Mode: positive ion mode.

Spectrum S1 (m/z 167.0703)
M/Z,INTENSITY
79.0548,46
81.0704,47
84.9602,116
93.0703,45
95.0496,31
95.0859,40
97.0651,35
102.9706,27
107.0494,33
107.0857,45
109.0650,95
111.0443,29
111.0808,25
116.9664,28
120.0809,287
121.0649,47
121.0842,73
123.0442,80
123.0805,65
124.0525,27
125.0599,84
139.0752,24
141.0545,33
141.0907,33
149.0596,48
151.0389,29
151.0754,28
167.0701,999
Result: Mass differences fit H2O to 149.0596, C2H2O to 125.0599, CO2 to 123.0805, C3H2O3 to 81.0704. Fragments with one fitting formula: 151.0754 C9H11O2+, 141.0545 C7H9O3+, 125.0599 C7H9O2+, 123.0805 C8H11O+, 123.0442 C7H7O2+, 121.0649 C8H9O+, 111.0808 C7H11O+, 111.0443 C6H7O2+, 109.0650 C7H9O+, 107.0857 C8H11+, 107.0494 C7H7O+, 97.0651 C6H9O+, 95.0859 C7H11+, 95.0496 C6H7O+, 93.0703 C7H9+, 81.0704 C6H9+. Eluted at 46 s.

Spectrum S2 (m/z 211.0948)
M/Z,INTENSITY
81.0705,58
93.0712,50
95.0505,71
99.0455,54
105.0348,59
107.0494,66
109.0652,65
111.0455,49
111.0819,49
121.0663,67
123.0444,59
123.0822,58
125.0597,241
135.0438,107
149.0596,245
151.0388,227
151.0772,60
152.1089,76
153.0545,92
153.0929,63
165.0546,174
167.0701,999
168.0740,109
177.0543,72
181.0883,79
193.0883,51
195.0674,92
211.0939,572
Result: Fragments with one fitting formula: 153.0545 C8H9O3+, 151.0388 C8H7O3+, 125.0597 C7H9O2+, 107.0494 C7H7O+. Eluted at 47 s.

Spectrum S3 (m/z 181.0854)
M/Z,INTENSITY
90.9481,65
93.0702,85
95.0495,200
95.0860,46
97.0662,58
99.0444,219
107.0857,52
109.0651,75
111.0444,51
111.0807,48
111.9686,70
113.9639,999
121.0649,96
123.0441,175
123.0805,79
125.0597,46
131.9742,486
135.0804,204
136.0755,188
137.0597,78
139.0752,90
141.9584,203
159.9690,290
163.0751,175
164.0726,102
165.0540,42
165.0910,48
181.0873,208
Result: Tentative composition C10H13O3+. Much of the strong signal is not assigned to this ion. Eluted at 47 s.

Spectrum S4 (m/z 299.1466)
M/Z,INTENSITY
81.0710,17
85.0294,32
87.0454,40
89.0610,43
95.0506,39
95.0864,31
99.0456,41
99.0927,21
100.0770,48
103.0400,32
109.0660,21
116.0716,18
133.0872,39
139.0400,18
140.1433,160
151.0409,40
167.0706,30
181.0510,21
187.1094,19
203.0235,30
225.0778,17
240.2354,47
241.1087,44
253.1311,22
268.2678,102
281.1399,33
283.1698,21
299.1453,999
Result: Tentative composition C13H24NaO6+. A better scan would help confirm this. Eluted at 48 s.

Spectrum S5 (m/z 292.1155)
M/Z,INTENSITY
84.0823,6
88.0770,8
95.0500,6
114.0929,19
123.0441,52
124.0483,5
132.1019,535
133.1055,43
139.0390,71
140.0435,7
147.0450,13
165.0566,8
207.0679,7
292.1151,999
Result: Tentative composition C13H19NNaO5+. Eluted at 48 s.
Peaks: 123.0441 C7H7O2+; 132.1019 C6H14NO2+; 139.0390 C7H7O3+; 292.1151 precursor

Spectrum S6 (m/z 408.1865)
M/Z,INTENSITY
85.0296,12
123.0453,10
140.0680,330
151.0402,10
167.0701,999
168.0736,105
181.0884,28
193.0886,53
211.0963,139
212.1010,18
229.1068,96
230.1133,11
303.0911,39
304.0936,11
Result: Tentatively COc1cc(CC(O)CO)cc(OC)c1OC1OC(CO)C(O)C(O)C1O or a related isomer (C17H26O10, [M+NH4]+). Eluted at 49 s.
Peaks: 167.0701 C9H11O3+; 211.0963 C11H15O4+; 229.1068 C11H17O5+
Ranked candidates for C17H26O10 [M+NH4]+: COc1cc(CC(O)CO)cc(OC)c1OC1OC(CO)C(O)C(O)C1O (0.52); Todatriol glucoside, COc1cc(CC(O)COC2OC(CO)C(O)C(O)C2O)cc(O)c1OC (0.10); COc1cc(CC(O)COC2OC(CO)C(O)C(O)C2O)cc(OC)c1O (0.06); something else (0.32)

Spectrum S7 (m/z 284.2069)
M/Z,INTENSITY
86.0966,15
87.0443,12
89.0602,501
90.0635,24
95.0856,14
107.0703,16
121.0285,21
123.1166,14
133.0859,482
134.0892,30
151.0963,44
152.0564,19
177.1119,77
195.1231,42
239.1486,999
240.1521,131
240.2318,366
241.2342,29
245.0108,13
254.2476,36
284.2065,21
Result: Tentatively 3,6,9,12,15-Pentaoxaheptadecan-1-ol, CCOCCOCCOCCOCCOCCO (C12H26O6, [M+NH4]+). Eluted at 49 s.
Peaks: 89.0602 C4H9O2+; 133.0859 C6H13O3+; 151.0963 C6H15O4+; 195.1231 C8H19O5+ loss of C4H11NO; 239.1486 C10H23O6+ loss of C2H7N; 284.2065 precursor
Ranked candidates for C12H26O6 [M+NH4]+: 3,6,9,12,15-Pentaoxaheptadecan-1-ol, CCOCCOCCOCCOCCOCCO (0.53); something else (0.47)

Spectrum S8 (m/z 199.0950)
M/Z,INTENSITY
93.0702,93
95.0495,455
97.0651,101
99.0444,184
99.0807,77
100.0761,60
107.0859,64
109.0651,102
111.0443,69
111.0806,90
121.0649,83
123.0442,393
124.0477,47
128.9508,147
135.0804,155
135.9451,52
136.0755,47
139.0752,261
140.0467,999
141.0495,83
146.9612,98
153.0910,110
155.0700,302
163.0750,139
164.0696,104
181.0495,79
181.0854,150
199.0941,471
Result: Mass differences fit H2O to 181.0854, 2 H2O to 163.0750, C2H4O2 to 139.0752, CH2O2 + H2O to 135.0804. Fragments with one fitting formula: 155.0700 C8H11O3+, 135.0804 C9H11O+, 123.0442 C7H7O2+, 121.0649 C8H9O+, 111.0806 C7H11O+, 111.0443 C6H7O2+, 109.0651 C7H9O+, 107.0859 C8H11+, 99.0807 C6H11O+, 99.0444 C5H7O2+, 97.0651 C6H9O+, 95.0495 C6H7O+, 93.0702 C7H9+. Eluted at 49 s.

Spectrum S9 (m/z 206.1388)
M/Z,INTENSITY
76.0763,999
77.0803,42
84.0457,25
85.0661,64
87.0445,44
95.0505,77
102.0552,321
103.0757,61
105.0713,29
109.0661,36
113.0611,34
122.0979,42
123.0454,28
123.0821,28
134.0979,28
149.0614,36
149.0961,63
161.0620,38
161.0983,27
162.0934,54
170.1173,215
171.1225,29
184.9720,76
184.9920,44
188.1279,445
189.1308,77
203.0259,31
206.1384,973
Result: Likely Dexpanthenol, CC(C)(CO)C(O)C(=O)NCCCO or a close isomer (C9H19NO4, [M+H]+). Eluted at 50 s.
Peaks: 76.0763 C3H10NO+; 87.0445 C4H7O2+; 102.0552 C4H8NO2+; 103.0757 C5H11O2+; 170.1173 C9H16NO2+ loss of 2 H2O; 188.1279 C9H18NO3+ loss of H2O; 206.1384 precursor
Ranked candidates for C9H19NO4 [M+H]+: Dexpanthenol, CC(C)(CO)C(O)C(=O)NCCCO (0.48); CC(O)CNC(=O)C(O)C(C)(C)CO (in silico) (0.04); something else (0.48)

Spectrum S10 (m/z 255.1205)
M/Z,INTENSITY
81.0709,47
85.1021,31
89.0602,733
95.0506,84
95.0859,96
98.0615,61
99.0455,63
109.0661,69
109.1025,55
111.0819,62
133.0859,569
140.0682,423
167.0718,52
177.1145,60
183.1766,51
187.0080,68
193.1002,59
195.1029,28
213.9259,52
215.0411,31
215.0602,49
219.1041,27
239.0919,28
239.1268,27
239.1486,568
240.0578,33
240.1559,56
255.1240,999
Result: Fragments with one fitting formula: 133.0859 C6H13O3+, 95.0859 C7H11+, 89.0602 C4H9O2+. Possible markers: 133.0859 (polyethylene glycol unit), 89.0602 (polyethylene glycol unit). Eluted at 50 s.

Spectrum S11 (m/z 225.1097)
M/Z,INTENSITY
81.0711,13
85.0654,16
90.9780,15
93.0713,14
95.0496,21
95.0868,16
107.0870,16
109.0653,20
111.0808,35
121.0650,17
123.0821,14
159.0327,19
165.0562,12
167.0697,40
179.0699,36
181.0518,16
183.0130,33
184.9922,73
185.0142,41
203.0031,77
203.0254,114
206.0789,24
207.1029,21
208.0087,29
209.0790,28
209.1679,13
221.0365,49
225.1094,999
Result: Tentative composition C10H18NaO4+. Eluted at 51 s.

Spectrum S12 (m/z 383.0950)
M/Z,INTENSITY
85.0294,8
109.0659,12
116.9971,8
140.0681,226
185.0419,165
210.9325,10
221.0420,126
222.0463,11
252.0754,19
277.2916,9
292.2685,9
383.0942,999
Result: Ion formula C15H20NaO10+; adduct and structure open. Eluted at 51 s.
Peaks: 185.0419 C6H10NaO5+; 221.0420 C9H10NaO5+; 383.0942 precursor

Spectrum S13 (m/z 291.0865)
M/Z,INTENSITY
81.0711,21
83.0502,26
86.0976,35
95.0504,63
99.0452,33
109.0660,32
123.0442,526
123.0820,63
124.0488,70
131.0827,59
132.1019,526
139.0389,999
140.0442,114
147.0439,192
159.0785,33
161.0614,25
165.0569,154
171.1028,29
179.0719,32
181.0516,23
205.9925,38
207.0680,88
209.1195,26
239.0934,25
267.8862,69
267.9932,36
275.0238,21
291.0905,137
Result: Tentatively epicatechin, Oc1cc(O)c2c(c1)OC(c1ccc(O)c(O)c1)C(O)C2 (C15H14O6, [M+H]+). A better scan would help confirm this. Eluted at 51 s.
Peaks: 123.0442 C7H7O2+; 139.0389 C7H7O3+; 147.0439 C9H7O2+
Ranked candidates for C15H14O6 [M+H]+: epicatechin, Oc1cc(O)c2c(c1)OC(c1ccc(O)c(O)c1)C(O)C2 (0.57); Oc1cc(O)c(CC2OC2c2ccc(O)c(O)c2)c(O)c1 (0.03); 2-(2,3-dihydroxyphenyl)-3,4-dihydro-2H-chromene-3,5,7-triol, Oc1cc(O)c2c(c1)OC(c1cccc(O)c1O)C(O)C2 (0.03); something else (0.37)

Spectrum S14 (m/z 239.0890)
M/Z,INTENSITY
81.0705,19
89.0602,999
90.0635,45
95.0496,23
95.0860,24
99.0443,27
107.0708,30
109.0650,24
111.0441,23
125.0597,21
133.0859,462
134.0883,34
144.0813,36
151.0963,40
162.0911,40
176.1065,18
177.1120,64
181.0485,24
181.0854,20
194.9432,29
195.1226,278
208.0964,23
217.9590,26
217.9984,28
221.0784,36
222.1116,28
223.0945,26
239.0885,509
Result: Ion C10H16NaO5+, likely [M+Na]+ of C10H16O5; structure open. A better scan would help confirm this. Eluted at 52 s.
Peaks: 89.0602 C4H9O2+; 133.0859 C6H13O3+; 151.0963 C6H15O4+ loss of C4HNaO; 239.0885 precursor

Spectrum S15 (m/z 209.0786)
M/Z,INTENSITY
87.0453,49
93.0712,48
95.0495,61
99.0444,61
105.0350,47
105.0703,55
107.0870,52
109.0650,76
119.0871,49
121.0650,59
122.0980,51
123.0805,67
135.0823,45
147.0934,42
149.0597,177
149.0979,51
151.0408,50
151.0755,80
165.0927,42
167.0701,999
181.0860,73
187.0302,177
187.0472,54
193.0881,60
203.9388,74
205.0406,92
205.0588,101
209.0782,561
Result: Tentative composition C9H14NaO4+. A better scan would help confirm this. Eluted at 52 s.
Peaks: 95.0495 C6H7O+; 99.0444 C5H7O2+; 105.0703 C8H9+; 109.0650 C7H9O+; 121.0650 C8H9O+ loss of CH5NaO3; 123.0805 C8H11O+ loss of CH3NaO3; 149.0597 C9H9O2+ loss of H5NaO2; 151.0755 C9H11O2+ loss of H3NaO2; 167.0701 C9H11O3+ loss of H3NaO; 209.0782 precursor

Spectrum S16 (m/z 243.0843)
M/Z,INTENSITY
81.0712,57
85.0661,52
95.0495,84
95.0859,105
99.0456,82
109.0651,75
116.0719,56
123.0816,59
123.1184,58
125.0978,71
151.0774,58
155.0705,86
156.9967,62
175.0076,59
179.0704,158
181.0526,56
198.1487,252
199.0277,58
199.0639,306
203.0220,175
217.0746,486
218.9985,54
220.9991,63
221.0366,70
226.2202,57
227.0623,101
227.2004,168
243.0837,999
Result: Tentative composition C9H16NaO6+. This ion alone may not settle the call. Much of the strong signal is not assigned to this ion. Eluted at 53 s.

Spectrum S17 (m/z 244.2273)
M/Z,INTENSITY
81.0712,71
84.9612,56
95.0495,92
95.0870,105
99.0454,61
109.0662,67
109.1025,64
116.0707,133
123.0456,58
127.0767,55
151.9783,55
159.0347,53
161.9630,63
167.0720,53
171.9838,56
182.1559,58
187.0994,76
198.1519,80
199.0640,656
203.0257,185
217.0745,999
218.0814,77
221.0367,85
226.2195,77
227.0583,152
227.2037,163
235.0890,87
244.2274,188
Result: Tentative composition C14H30NO2+. A better scan would help confirm this. Much of the strong signal is not assigned to this ion. Eluted at 53 s.

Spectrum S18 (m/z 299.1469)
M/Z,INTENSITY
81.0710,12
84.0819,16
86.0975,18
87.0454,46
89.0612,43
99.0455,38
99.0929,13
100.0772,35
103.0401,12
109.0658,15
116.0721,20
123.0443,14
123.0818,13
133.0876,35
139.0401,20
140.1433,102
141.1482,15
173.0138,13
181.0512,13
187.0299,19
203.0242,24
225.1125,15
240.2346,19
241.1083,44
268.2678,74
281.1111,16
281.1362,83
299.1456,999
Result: Mass differences fit H2O to 281.1362. Fragments with one fitting formula: 140.1433 C9H18N+. Eluted at 54 s.

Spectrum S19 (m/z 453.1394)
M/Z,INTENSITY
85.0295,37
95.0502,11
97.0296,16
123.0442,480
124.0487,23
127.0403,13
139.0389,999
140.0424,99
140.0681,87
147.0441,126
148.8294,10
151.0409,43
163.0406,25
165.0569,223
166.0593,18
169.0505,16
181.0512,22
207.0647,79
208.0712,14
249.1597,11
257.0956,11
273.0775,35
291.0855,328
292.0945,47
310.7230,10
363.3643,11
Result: Tentatively Catechin 7-O-glucopyranoside, OCC1OC(Oc2cc(O)c3c(c2)OC(c2ccc(O)c(O)c2)C(O)C3)C(O)C(O)C1O or a related isomer (C21H24O11, [M+H]+). Eluted at 54 s.
Peaks: 123.0442 C7H7O2+; 139.0389 C7H7O3+; 147.0441 C9H7O2+; 207.0647 C11H11O4+; 291.0855 C15H15O6+
Ranked candidates for C21H24O11 [M+H]+: Catechin 7-O-glucopyranoside, OCC1OC(Oc2cc(O)c3c(c2)OC(c2ccc(O)c(O)c2)C(O)C3)C(O)C(O)C1O (0.50); Catechin-5-O-glucoside, OCC1OC(Oc2cc(O)cc3c2CC(O)C(c2ccc(O)c(O)c2)O3)C(O)C(O)C1O (0.17); Catechin 4'-O-glucopyranoside, OCC1OC(Oc2ccc(C3Oc4cc(O)cc(O)c4CC3O)cc2O)C(O)C(O)C1O (0.07); Catechin 3'-glucoside, OCC1OC(Oc2cc(C3Oc4cc(O)cc(O)c4CC3O)ccc2O)C(O)C(O)C1O (0.05); something else (0.21)

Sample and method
Listed for the study as a whole: Homo sapiens, environmental samples
Mass spectrometer: Orbitrap (Q-Exactive)
Preparation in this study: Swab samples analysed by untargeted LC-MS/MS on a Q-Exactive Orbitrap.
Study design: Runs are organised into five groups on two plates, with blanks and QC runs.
Material: swab
